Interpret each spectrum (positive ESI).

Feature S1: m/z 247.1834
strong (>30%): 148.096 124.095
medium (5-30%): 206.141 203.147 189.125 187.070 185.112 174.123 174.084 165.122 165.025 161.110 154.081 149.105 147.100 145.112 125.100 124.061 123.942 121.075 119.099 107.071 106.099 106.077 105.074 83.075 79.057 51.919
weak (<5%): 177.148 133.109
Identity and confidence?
The ion at 124.095 would be the monomer if this is a proton-bound dimer. No formula scored well. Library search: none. It comes off at 9.3 min.

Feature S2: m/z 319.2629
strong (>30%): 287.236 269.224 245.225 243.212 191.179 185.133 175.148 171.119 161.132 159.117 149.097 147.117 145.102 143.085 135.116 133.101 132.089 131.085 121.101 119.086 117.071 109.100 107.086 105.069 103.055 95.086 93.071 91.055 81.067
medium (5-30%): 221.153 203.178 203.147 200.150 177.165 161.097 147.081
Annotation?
A weak lead: FA 20:4 methyl ester, C21H34O2, [M+H]+. Confidence 0.57. It comes off at 9.1 min.
Peak assignments: 287.236 C20H31O+ | 269.224 C20H29+ | 245.225 C18H29+ | 243.212 C18H27+ | 221.153 C14H21O2+ | 203.178 C15H23+ | 191.179 C14H23+ | 177.165 C13H21+ | 175.148 C13H19+ | 161.132 C12H17+ | 161.097 C11H13O+ | 159.117 C12H15+ | 149.097 C10H13O+ | 147.117 C11H15+ | 147.081 C10H11O+ | 145.102 C11H13+ | 143.085 C11H11+ | 135.116 C10H15+ | 133.101 C10H13+ | 131.085 C10H11+ | 121.101 C9H13+ | 119.086 C9H11+ | 117.071 C9H9+ | 109.100 C8H13+ | 107.086 C8H11+ | 105.069 C8H9+ | 103.055 C8H7+ | 95.086 C7H11+ | 93.071 C7H9+ | 91.055 C7H7+

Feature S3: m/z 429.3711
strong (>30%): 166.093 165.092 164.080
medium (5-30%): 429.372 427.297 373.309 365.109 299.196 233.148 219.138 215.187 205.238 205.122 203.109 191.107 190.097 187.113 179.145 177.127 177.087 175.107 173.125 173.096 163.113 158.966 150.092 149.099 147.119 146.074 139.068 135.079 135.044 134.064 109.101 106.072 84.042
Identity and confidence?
Best ion formula, uncertain: C29H49O2+. It comes off at 11.0 min.

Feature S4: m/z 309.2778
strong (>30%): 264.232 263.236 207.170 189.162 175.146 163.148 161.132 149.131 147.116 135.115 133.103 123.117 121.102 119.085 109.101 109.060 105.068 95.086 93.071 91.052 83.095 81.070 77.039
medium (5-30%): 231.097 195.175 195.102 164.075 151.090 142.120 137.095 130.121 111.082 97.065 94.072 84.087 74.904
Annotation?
Composition C20H37O2+; not identified further. Confidence 0.99. It comes off at 9.5 min.
Peak assignments: 263.236 C18H31O+ | 195.175 C13H23O+ | 163.148 C12H19+ | 161.132 C12H17+ | 149.131 C11H17+ | 147.116 C11H15+ | 137.095 C9H13O+ | 135.115 C10H15+ | 133.103 C10H13+ | 123.117 C9H15+ | 121.102 C9H13+ | 119.085 C9H11+ | 109.101 C8H13+ | 97.065 C6H9O+ | 95.086 C7H11+ | 93.071 C7H9+ | 81.070 C6H9+ | 77.039 C6H5+

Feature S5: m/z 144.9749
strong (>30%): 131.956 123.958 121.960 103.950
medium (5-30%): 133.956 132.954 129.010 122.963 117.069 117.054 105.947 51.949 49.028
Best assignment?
Likely inorganic or metal-containing ion. Confidence 0.80. It comes off at 12.8 min.

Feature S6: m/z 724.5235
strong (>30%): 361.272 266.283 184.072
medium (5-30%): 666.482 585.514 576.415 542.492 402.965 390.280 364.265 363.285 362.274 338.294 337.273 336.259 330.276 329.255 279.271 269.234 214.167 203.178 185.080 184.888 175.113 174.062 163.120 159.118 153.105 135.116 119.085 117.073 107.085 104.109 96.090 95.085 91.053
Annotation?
Likely formula C41H74NO7P ([M+H]+, ion C41H75NO7P+). Confidence 0.74. It comes off at 9.0 min.
Peak assignments: 666.482 C38H69NO6P+ | 576.415 C34H59NO4P+ | 542.492 C36H64NO2+ | 363.285 C23H39O3+ | 361.272 C23H37O3+ | 337.273 C21H37O3+ | 266.283 C18H36N+ | 203.178 C15H23+ | 185.080 C9H13O4+ | 184.072 C5H15NO4P+ | 175.113 C12H15O+ | 159.118 C12H15+ | 135.116 C10H15+ | 119.085 C9H11+ | 107.085 C8H11+ | 95.085 C7H11+ | 91.053 C7H7+

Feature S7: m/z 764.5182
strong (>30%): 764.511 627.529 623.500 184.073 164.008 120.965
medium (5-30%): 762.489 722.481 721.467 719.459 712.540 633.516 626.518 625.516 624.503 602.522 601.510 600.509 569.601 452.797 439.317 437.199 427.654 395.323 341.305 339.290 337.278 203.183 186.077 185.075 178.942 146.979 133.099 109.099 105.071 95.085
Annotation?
Best ion formula, uncertain: C41H76NNaO8P+. Confidence 0.58. It comes off at 8.9 min.
Peak assignments: 764.511 C41H76NNaO8P+ (precursor) | 719.459 C39H69NaO8P+ | 623.500 C39H68NaO4+ | 341.305 C21H41O3+ | 164.008 C2H8NNaO4P+ | 105.071 C8H9+ | 95.085 C7H11+

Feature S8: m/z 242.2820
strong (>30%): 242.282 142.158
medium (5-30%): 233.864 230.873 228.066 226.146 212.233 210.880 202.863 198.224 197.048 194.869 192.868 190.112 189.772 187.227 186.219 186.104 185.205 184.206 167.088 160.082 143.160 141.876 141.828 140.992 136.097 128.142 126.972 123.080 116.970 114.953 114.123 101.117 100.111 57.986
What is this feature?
[M]+ of C16H36N; best candidate, uncertain: Tetrabutylammonium, CCCC[N+](CCCC)(CCCC)CCCC. Confidence 0.56. It comes off at 13.2 min.
Peak assignments: 242.282 C16H36N+ (precursor) | 184.206 C12H26N+ | 142.158 C9H20N+ | 128.142 C8H18N+ | 100.111 C6H14N+
Chance of each structure for C16H36N [M]+: 56% Tetrabutylammonium, CCCC[N+](CCCC)(CCCC)CCCC | 5% butyl-ethyl-dipentylazanium, CCCCC[N+](CC)(CCCC)CCCCC | 4% tributyl(2-methylpropyl)azanium, CCCC[N+](CCCC)(CCCC)CC(C)C | 35% something else

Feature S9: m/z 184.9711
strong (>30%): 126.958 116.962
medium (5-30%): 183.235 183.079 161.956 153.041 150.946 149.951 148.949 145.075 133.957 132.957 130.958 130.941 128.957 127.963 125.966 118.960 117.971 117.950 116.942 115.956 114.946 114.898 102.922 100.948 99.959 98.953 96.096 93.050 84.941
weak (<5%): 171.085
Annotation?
Mass differences fit 2 H2O to 148.949, 3 H2O to 130.941. No formula scored well. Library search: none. It comes off at 12.7 min.

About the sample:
Organism: Homo sapiens
MS platform: maXis
Study design: Human breast milk was extracted with different solvents to compare extraction efficiency for untargeted metabolomics. Runs include blanks, dilution tests and solvent screen samples.
Preparation in this study: Breast milk extracted with different solvents; C18 reversed-phase UHPLC, Bruker maXis Impact, positive mode LC-MS/MS.
Method: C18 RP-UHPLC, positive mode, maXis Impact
Material: breast milk
Data set: Breast Milk metabolomics - Solvent Screen
Tags: Breast Milk
MassIVE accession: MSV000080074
